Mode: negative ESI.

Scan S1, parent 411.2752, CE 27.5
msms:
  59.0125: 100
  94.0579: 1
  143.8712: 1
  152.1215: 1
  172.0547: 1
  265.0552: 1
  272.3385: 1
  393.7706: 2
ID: Likely formula C23H40O6 ([M-H]-, ion C23H39O6-).

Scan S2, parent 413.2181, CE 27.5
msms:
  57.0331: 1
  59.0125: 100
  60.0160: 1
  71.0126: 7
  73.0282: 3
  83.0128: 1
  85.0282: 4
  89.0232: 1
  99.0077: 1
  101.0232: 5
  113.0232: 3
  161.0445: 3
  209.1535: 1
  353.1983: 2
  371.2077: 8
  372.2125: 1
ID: Ranked ion formulas (unconfirmed): C22H29N4O4-, score 0.16. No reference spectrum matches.

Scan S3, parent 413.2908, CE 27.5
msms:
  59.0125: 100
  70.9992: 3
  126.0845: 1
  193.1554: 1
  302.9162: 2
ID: Likely formula C23H42O6 ([M-H]-, ion C23H41O6-).

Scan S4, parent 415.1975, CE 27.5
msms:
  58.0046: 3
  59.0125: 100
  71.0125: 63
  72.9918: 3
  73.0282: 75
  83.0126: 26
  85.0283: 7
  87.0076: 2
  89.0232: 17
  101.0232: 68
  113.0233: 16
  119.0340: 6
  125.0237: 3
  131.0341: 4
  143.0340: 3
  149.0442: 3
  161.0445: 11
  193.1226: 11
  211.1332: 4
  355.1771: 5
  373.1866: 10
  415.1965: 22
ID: Ranked ion formulas (unconfirmed): C21H27N4O5-, score 0.20. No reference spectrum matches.

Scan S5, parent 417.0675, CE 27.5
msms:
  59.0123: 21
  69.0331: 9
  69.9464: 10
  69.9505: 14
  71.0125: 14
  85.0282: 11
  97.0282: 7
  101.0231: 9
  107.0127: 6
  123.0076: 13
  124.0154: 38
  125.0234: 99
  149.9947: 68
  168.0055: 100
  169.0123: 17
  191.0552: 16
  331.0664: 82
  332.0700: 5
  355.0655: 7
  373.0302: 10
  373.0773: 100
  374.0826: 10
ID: Mass differences fit CO2 to 373.0773, C3H2O3 to 331.0664. Formula: undetermined. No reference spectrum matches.

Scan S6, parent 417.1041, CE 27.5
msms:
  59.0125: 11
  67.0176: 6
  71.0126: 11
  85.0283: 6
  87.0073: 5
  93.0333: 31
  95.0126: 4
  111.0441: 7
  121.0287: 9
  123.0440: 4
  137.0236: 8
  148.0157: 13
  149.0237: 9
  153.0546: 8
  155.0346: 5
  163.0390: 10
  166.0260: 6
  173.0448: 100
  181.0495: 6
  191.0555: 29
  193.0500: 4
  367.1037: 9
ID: Probably not a sample metabolite as such: magnesium adduct ion, MgC16H24NO8Cl-.

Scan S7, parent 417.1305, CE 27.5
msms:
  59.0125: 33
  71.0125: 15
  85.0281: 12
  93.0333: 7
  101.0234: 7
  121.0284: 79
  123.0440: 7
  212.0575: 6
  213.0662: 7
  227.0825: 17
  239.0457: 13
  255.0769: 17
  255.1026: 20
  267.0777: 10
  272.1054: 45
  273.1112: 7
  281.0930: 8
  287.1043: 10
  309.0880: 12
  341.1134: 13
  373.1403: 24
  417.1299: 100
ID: Likely formula C20H22N2O8 ([M-H]-, ion C20H21N2O8-).
Fragment ions: 101.0234 = C4H5O3- | 121.0284 = C7H5O2- | 213.0662 = C12H9N2O2- | 227.0825 = C13H11N2O2- | 239.0457 = C13H7N2O3- | 255.0769 = C14H11N2O3- | 255.1026 = C16H15O3- | 267.0777 = C15H11N2O3- | 272.1054 = C16H16O4-• | 281.0930 = C16H13N2O3- | 287.1043 = C15H15N2O4- | 309.0880 = C17H13N2O4- | 341.1134 = C18H17N2O5- (loss of C2H4O3) | 373.1403 = C19H21N2O6- (loss of CO2) | 417.1299 = C20H21N2O8- precursor

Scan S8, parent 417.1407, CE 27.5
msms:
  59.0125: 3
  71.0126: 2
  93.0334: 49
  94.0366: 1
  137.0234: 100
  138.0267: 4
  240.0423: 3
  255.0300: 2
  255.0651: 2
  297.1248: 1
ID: Ranked ion formulas (unconfirmed): C19H21N4O7-, score 0.41. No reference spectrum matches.

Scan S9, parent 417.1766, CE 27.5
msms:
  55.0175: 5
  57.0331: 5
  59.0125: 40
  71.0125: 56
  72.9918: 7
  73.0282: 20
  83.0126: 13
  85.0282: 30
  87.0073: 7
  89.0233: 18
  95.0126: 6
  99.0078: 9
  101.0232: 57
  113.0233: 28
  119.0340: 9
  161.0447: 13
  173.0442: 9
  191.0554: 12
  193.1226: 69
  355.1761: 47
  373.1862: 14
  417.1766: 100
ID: Ion formula probably C19H29O10-. The call may need more than this one scan.

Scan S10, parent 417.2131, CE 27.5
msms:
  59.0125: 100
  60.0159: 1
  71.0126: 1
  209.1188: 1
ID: Ion formula probably C20H33O9-.

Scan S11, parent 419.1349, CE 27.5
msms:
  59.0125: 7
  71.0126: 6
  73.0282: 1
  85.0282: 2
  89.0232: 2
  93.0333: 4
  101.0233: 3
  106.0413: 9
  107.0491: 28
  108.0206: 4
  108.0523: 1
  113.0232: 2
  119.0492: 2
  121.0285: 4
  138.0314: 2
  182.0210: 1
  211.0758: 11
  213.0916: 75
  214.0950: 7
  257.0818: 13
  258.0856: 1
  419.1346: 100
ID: Mass differences fit C6H10O5 to 257.0818. By mass alone: 106.0413 C5H4N3-. Ranked ion formulas (unconfirmed): C22H19N4O5-, score 0.20. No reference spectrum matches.

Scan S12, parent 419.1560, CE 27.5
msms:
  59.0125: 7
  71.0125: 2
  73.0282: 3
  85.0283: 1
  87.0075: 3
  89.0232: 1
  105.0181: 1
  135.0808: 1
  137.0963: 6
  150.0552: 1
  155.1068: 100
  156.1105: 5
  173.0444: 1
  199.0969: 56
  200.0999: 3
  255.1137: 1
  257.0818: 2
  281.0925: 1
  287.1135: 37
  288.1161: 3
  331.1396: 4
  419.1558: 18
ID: Ion formula probably C18H27O11-.
Fragment ions: 137.0963 = C9H13O- | 155.1068 = C9H15O2- | 199.0969 = C10H15O4- | 287.1135 = C13H19O7- | 331.1396 = C15H23O8- (loss of C3H4O3) | 419.1558 = C18H27O11- precursor

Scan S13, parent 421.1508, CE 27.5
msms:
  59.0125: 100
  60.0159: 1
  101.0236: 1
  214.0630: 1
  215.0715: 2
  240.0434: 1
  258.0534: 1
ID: Ranked ion formulas (unconfirmed): C22H21N4O5-, score 0.42. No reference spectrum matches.

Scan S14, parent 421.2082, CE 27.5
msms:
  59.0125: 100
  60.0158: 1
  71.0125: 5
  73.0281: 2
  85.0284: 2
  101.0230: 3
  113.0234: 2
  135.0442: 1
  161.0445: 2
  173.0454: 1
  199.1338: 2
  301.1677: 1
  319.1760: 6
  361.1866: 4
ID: Ranked ion formulas (unconfirmed): C20H29N4O6-, score 0.25. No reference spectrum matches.

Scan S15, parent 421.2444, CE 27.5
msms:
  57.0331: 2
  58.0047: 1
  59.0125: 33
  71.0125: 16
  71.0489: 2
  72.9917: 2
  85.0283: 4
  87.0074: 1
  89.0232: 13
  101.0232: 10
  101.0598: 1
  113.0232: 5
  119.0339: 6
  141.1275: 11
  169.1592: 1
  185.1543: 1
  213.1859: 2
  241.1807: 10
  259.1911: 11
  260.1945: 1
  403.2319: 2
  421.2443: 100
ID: Mass differences fit C6H10O5 to 259.1911, C6H12O6 to 241.1807. Ranked ion formulas (unconfirmed): C21H33N4O5-, score 0.36. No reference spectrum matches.

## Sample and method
Study organism: Dioscorea bulbifera
Acquired on: Q Exactive
Title: Reference metabolome of Dioscorea bulbifera, several tissues, redundant spectra removed
